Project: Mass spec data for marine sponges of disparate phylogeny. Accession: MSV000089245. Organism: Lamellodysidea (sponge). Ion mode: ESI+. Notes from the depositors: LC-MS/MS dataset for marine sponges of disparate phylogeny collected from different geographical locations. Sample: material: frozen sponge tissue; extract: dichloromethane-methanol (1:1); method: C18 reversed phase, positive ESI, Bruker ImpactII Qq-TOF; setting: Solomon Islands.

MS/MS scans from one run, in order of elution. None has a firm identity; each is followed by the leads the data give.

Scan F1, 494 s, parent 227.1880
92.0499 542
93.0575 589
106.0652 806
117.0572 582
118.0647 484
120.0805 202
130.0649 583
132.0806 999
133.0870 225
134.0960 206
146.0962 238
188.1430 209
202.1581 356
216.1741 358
Unassigned.

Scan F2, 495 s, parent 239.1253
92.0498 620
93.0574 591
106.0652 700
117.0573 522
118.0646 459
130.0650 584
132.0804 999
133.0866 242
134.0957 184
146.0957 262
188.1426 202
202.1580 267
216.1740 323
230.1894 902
Fragments with one fitting formula: 130.0650 C9H8N+, 118.0646 C8H8N+, 106.0652 C7H8N+, 92.0498 C6H6N+. Often a marker: 130.0650 (indole methylene); isomers are possible.

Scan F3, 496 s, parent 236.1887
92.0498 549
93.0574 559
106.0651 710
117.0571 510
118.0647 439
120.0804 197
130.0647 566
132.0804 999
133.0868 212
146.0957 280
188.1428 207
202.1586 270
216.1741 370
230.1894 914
No confident match or formula.

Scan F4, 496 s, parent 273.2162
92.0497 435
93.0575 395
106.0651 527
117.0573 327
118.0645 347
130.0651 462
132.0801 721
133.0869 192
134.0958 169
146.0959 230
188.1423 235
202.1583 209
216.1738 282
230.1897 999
Not annotated.

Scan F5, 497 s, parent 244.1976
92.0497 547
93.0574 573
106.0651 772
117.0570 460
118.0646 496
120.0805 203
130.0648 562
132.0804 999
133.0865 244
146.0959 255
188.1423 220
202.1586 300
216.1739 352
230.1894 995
No annotation.

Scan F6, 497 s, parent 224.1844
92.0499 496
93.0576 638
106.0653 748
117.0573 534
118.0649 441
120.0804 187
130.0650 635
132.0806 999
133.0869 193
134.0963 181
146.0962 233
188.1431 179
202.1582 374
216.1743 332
No annotation.

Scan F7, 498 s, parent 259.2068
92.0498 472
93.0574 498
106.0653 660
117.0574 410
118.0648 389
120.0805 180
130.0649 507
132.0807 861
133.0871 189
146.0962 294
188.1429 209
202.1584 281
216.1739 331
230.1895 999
Not annotated.

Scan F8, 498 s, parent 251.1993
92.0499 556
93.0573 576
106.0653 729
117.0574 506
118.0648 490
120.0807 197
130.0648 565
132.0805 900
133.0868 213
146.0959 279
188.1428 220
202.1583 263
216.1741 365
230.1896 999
Unknown.
